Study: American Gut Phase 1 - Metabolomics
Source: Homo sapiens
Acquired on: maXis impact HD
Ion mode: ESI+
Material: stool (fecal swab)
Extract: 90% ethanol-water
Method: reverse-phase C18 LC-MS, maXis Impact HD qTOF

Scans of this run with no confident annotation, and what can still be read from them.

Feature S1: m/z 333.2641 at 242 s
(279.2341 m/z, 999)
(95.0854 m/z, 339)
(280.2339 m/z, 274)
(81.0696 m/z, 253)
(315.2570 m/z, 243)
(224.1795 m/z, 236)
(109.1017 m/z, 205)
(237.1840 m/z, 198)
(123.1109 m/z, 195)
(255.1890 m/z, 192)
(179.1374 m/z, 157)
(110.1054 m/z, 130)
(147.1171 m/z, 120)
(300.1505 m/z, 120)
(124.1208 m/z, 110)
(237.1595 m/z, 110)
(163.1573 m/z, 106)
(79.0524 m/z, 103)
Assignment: Composition C18H37O5+; not identified further. A better scan would help confirm this.

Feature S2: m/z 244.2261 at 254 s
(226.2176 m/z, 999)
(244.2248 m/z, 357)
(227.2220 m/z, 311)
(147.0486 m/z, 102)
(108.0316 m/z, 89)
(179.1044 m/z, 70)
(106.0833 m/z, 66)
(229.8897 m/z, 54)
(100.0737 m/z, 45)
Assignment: Ion formula probably C14H30NO2+. A better scan would help confirm this.

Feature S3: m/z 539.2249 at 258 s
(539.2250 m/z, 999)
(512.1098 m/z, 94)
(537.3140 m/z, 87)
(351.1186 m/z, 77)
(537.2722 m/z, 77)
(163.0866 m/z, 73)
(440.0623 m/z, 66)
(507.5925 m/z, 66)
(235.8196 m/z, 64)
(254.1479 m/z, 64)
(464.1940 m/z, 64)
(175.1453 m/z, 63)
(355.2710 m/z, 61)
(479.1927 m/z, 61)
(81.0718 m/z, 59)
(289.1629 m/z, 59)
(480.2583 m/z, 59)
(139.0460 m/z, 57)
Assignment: Ion formula probably C28H36NaO9+. A better scan would help confirm this.

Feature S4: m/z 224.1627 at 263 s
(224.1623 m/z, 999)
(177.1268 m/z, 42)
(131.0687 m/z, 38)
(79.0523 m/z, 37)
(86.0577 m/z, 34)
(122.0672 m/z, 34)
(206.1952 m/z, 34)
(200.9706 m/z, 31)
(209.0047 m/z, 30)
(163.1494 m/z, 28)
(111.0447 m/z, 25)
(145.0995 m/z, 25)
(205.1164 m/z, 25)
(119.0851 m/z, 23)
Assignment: Ion formula probably C11H23NNaO2+. Another ion of the same compound would help confirm this.

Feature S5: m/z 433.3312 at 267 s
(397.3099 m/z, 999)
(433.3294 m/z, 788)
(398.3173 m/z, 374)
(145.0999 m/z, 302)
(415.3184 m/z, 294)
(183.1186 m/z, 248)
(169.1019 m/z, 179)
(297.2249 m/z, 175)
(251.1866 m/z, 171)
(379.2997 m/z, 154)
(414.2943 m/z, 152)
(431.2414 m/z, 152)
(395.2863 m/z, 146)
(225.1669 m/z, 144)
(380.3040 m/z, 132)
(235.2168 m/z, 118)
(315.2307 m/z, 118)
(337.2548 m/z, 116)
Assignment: Composition C27H45O4+; not identified further.

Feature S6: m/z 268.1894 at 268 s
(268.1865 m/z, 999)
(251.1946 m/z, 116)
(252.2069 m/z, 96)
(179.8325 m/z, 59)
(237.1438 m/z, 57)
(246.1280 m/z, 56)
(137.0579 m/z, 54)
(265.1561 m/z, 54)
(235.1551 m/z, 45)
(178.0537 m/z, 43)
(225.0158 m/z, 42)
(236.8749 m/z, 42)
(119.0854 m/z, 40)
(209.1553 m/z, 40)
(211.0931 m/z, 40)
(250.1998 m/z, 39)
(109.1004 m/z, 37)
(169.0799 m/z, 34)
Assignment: Ion formula probably C13H27NNaO3+. Another ion of the same compound would help confirm this.

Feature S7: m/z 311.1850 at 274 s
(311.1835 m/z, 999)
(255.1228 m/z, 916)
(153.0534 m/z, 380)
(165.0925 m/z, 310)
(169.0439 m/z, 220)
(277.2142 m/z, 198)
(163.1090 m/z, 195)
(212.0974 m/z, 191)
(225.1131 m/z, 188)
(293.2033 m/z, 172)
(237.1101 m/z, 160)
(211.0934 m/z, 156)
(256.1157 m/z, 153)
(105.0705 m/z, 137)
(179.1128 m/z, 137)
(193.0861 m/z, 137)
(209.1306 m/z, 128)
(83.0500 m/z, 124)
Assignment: Ion formula probably C17H27O5+.

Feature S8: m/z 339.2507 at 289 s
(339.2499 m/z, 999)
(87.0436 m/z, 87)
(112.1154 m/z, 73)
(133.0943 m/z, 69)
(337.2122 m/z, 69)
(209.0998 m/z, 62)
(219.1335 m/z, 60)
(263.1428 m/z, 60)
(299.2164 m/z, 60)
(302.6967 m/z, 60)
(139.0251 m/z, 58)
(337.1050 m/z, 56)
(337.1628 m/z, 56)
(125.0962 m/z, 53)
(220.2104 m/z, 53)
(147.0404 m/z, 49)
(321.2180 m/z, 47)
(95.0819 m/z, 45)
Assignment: Composition C18H36NaO4+; not identified further. Another ion of the same compound would help confirm this.

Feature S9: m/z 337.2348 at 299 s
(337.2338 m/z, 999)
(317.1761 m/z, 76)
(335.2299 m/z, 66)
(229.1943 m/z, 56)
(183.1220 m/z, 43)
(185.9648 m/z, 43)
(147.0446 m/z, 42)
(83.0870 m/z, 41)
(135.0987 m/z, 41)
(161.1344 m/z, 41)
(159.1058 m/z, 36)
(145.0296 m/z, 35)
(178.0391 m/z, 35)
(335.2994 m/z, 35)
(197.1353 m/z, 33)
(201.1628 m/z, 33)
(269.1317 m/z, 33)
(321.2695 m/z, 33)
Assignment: Ion formula probably C18H34NaO4+. A better scan would help confirm this.

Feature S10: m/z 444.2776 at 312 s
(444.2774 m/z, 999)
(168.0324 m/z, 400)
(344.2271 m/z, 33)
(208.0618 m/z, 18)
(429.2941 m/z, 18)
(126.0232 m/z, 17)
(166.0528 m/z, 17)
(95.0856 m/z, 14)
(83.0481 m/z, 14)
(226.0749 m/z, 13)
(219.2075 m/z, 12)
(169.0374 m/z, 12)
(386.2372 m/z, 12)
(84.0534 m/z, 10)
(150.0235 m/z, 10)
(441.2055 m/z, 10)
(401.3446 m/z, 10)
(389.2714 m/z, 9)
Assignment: Ion formula probably C23H42NO5S+. A better scan would help confirm this.
Peak formulas, by exact mass: 444.2774 precursor; 168.0324 C4H10NO4S+; 166.0528 C5H12NO3S+

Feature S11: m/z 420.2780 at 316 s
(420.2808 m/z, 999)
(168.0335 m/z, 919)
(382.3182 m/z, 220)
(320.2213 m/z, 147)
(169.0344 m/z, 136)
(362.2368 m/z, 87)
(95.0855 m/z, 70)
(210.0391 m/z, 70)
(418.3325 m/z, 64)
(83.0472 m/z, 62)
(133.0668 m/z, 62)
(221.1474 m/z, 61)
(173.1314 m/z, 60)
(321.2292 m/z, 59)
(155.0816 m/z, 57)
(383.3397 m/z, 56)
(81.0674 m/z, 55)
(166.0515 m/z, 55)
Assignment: Low-mass fragments fit 155.0816 C7H11N2O2+, 95.0855 C7H11+.

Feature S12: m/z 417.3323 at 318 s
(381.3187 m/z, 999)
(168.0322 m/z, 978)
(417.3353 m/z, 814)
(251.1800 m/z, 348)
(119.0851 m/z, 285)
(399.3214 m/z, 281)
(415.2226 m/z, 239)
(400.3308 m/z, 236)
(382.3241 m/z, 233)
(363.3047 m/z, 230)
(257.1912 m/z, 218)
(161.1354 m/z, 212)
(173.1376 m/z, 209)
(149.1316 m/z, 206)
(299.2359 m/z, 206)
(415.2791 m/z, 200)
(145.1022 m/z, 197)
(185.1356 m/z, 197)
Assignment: Precursor loses H2O to 399.3214. Low-mass fragments fit 119.0851 C9H11+.

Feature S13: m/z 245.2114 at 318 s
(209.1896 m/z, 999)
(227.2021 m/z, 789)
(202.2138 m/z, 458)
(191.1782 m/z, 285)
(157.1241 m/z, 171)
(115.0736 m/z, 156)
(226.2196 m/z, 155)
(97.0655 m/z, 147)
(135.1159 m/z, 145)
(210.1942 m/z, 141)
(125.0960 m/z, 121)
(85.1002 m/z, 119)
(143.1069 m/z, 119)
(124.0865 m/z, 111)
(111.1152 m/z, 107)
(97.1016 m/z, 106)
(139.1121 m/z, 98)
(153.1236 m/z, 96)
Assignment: Composition C14H29O3+; not identified further. Another ion of the same compound would help confirm this.

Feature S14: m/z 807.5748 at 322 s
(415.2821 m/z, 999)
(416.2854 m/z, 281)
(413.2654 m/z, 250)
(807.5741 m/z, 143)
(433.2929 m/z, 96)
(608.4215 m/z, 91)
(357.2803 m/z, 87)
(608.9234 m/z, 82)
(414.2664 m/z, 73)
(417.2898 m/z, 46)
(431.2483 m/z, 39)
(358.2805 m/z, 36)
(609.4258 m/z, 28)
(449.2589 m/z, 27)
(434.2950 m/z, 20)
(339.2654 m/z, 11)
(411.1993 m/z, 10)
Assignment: Composition C48H80NaO8+; not identified further. A better scan would help confirm this.
Peak formulas, by exact mass: 807.5741 precursor; 413.2654 C24H38NaO4+

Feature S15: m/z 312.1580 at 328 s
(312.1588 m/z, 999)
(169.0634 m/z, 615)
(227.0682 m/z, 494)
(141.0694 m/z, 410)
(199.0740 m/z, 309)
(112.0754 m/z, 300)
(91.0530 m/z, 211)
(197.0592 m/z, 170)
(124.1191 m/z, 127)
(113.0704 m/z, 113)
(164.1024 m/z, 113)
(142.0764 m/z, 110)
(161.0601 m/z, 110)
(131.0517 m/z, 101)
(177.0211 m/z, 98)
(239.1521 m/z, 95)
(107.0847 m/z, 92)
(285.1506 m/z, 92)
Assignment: Composition C19H22NO3+; not identified further. A better scan would help confirm this.

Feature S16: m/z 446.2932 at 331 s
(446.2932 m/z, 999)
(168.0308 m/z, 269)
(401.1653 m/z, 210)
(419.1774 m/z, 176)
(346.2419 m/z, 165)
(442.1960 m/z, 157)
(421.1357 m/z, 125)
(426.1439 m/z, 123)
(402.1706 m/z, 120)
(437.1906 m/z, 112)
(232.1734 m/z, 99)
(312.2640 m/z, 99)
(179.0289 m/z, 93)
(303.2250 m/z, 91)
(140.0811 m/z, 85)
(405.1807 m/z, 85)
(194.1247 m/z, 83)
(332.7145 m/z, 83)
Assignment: Low-mass fragments fit 140.0811 C6H10N3O+.

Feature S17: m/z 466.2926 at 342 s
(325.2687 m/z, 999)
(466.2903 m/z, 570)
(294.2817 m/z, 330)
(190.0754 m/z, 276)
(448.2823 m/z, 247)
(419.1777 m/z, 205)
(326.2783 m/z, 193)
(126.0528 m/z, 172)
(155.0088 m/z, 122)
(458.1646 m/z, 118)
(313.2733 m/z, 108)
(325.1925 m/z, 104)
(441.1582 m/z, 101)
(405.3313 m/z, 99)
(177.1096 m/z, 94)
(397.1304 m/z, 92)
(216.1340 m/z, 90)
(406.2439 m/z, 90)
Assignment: Composition C22H45NO7P+; not identified further.

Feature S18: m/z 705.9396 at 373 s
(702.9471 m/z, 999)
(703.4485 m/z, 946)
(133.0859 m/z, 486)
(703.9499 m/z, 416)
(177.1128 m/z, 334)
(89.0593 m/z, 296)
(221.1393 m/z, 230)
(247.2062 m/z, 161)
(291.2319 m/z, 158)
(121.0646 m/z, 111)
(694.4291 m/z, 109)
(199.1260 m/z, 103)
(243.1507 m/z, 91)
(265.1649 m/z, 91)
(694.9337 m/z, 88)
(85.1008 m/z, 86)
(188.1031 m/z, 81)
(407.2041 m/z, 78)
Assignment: Low-mass fragments fit 133.0859 C6H13O3+, 121.0646 C8H9O+, 89.0593 C4H9O2+, 85.1008 C6H13+.

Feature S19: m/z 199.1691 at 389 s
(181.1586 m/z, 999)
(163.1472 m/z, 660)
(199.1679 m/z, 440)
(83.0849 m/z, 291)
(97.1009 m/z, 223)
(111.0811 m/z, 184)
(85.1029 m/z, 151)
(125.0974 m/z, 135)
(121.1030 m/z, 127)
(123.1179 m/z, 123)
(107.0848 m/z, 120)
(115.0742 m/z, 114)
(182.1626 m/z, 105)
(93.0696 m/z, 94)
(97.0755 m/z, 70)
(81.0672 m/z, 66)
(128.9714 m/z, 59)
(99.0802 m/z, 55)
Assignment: Tentatively gamma-Dodecalactone, CCCCCCCCC1CCC(=O)O1 or a related isomer (C12H22O2, [M+H]+). Class: Lactones. A better scan would help confirm this.
Peak formulas, by exact mass: 199.1679 precursor; 181.1586 C12H21O+ (H2O lost); 163.1472 C12H19+ (2 H2O lost); 115.0742 C6H11O2+ (C6H12 lost); 111.0811 C7H11O+ (C5H12O lost); 107.0848 C8H11+ (C4H12O2 lost); 99.0802 C6H11O+; 97.1009 C7H13+; 93.0696 C7H9+; 83.0849 C6H11+
Structure candidates for C12H22O2 [M+H]+, most likely first: 5-Dodecanolide, CCCCCCCC1CCCC(=O)O1, p=0.30; gamma-Dodecalactone, CCCCCCCCC1CCC(=O)O1, p=0.08; 7-Hexyloxepan-2-one, CCCCCCC1CCCCC(=O)O1, p=0.08; none of these, p=0.54

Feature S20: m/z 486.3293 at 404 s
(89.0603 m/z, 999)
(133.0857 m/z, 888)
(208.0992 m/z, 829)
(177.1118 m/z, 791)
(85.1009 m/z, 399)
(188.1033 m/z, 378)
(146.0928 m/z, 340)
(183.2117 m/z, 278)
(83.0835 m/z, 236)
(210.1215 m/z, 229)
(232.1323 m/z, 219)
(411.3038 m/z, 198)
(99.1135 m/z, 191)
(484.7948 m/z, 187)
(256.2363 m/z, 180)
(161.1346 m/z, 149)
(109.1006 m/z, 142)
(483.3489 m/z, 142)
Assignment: Low-mass fragments fit 133.0857 C6H13O3+, 109.1006 C8H13+, 85.1009 C6H13+.

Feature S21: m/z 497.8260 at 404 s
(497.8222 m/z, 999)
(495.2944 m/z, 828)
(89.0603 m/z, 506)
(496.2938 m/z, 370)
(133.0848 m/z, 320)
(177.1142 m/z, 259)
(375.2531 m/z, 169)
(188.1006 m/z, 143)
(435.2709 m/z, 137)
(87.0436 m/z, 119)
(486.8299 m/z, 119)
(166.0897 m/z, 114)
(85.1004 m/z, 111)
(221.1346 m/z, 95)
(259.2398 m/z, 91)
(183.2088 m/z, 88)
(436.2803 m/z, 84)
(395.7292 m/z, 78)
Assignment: Low-mass fragments fit 87.0436 C4H7O2+, 85.1004 C6H13+.

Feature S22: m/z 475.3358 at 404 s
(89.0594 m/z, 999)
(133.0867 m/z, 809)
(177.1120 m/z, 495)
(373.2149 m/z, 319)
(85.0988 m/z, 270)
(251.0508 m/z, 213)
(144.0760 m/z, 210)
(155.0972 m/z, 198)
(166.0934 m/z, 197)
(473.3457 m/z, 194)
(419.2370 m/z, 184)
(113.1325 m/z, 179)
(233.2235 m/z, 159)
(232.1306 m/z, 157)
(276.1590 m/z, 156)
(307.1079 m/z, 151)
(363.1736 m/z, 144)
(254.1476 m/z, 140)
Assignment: Low-mass fragments fit 144.0760 C5H10N3O2+, 113.1325 C8H17+, 89.0594 C4H9O2+.

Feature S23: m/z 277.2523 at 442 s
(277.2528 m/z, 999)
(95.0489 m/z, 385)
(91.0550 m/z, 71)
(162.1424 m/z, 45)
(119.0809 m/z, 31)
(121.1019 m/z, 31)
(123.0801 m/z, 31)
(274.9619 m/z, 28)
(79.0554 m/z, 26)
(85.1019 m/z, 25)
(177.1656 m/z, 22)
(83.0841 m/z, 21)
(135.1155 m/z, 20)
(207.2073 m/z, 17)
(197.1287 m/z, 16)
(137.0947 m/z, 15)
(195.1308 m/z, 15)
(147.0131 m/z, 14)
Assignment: Composition C19H33O+; not identified further. A better scan would help confirm this.
Peak formulas, by exact mass: 277.2528 precursor; 123.0801 C8H11O+; 121.1019 C9H13+; 95.0489 C6H7O+; 91.0550 C7H7+; 85.1019 C6H13+
Structure candidates for C19H32O [M+H]+, most likely first: 2-pentadec-14-enylfuran, C=CCCCCCCCCCCCCCc1ccco1, p=0.10; none of these, p=0.90

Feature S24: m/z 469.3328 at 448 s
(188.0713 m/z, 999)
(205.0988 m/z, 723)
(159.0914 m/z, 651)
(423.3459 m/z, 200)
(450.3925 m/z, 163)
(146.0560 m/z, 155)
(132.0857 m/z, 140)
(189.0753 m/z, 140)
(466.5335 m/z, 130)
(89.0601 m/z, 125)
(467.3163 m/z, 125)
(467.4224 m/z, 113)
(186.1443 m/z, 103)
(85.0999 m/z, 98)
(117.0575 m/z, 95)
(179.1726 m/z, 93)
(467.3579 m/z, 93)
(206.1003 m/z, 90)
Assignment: Low-mass fragments fit 159.0914 C10H11N2+, 89.0601 C4H9O2+.

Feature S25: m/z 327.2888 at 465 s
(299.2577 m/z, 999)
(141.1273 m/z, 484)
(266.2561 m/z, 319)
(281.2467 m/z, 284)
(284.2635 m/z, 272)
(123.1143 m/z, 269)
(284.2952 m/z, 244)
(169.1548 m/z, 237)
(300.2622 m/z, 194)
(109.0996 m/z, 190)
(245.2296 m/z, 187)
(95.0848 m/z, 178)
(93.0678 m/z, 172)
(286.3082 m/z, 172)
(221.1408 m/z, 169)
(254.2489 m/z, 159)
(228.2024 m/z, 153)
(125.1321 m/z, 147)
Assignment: Ion formula probably C20H39O3+. Some main peaks are unassigned, so the spectrum may be mixed.
